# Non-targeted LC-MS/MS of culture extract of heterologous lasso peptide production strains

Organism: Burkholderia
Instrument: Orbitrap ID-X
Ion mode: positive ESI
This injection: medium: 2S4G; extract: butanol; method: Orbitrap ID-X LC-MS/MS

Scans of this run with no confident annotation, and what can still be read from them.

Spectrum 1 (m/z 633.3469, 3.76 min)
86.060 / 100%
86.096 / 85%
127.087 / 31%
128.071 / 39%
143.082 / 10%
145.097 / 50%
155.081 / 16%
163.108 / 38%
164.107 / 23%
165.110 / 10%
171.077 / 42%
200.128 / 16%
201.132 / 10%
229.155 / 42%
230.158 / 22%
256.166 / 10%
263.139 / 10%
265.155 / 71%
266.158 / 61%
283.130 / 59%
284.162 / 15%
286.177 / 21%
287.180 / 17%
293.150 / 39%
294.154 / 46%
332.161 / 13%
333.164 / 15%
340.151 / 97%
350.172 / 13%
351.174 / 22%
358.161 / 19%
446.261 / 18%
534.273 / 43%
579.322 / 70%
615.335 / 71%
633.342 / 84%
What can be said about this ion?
Mass differences fit H2O to 615.335. Small ions: 171.077 C7H11N2O3+, 164.107 C10H14NO+, 163.108 C6H15N2O3+, 155.081 C7H11N2O2+, 145.097 C6H13N2O2+, 143.082 C6H11N2O2+, 128.071 C6H10NO2+, 127.087 C6H11N2O+, 86.096 C5H12N+, 86.060 C4H8NO+. Formula candidates: C27H49N6O11+ 0.20. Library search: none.

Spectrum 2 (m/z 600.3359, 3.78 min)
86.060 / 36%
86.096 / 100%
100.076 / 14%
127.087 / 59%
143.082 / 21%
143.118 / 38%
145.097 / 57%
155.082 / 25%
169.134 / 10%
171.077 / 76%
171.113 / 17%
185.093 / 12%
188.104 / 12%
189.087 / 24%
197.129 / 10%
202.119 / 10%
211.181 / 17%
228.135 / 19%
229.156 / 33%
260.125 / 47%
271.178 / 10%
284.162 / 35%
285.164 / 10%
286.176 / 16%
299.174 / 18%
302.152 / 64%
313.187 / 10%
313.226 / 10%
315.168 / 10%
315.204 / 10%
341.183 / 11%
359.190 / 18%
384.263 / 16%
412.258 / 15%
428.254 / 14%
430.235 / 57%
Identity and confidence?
Small ions: 171.113 C8H15N2O2+, 171.077 C7H11N2O3+, 169.134 C9H17N2O+, 155.082 C7H11N2O2+, 145.097 C6H13N2O2+, 143.118 C7H15N2O+, 143.082 C6H11N2O2+, 127.087 C6H11N2O+, 100.076 C5H10NO+, 86.096 C5H12N+, 86.060 C4H8NO+. Formula: undetermined. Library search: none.

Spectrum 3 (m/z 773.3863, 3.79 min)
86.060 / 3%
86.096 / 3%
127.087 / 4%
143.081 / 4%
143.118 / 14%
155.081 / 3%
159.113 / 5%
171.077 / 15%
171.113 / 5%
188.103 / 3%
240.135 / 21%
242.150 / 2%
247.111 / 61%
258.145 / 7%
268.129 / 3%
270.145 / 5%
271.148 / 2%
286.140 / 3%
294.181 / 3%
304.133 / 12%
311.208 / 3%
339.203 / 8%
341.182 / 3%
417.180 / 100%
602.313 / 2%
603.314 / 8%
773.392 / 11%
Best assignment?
Small ions: 171.077 C7H11N2O3+, 159.113 C7H15N2O2+, 143.118 C7H15N2O+. Formula: undetermined. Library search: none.

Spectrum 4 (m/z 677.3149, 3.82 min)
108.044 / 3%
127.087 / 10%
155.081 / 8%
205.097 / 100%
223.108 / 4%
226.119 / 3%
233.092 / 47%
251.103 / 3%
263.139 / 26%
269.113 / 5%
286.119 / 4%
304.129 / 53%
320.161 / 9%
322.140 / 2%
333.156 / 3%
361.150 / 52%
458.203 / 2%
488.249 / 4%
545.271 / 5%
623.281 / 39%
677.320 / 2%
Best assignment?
Mass differences fit 3 H2O to 623.281. Small ions: 155.081 C7H11N2O2+, 127.087 C6H11N2O+. Formula candidates: C31H45N6O11+ 0.11. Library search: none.

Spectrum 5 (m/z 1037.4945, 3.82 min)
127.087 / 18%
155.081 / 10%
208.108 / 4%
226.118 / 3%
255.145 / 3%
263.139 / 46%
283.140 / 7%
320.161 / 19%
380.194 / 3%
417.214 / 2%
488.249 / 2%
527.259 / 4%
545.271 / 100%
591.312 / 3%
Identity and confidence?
Small ions: 155.081 C7H11N2O2+, 127.087 C6H11N2O+. Formula: undetermined. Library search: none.

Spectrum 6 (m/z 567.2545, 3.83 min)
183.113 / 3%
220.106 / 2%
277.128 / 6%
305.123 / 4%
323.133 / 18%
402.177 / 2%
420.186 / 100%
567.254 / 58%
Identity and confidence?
Ion C23H40KN6O8+, likely [M+K]+ of C23H40N6O8; structure open. Another ion of the same compound would help confirm this.
Peak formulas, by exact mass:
  323.133 = C9H24KN4O6+
  420.186 = C14H31KN5O7+
  567.254 = C23H40KN6O8+ (precursor)

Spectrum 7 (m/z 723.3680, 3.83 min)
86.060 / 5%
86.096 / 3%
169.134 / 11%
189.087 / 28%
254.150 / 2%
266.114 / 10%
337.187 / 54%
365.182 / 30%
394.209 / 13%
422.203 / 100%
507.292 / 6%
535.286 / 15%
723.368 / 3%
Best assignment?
Small ions: 169.134 C9H17N2O+, 86.060 C4H8NO+. Formula: undetermined. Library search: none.

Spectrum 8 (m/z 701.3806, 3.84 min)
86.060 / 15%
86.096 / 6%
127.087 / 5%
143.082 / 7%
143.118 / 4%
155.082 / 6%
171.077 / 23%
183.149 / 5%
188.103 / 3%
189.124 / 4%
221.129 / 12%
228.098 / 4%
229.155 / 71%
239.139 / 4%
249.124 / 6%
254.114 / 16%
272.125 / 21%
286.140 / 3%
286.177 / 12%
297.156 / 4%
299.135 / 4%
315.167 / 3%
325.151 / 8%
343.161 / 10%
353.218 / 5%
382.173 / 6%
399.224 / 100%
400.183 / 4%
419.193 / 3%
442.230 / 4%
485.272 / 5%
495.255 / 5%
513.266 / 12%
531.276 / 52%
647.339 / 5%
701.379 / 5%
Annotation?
Small ions: 171.077 C7H11N2O3+, 155.082 C7H11N2O2+, 143.082 C6H11N2O2+, 86.096 C5H12N+, 86.060 C4H8NO+. Formula: undetermined. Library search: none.
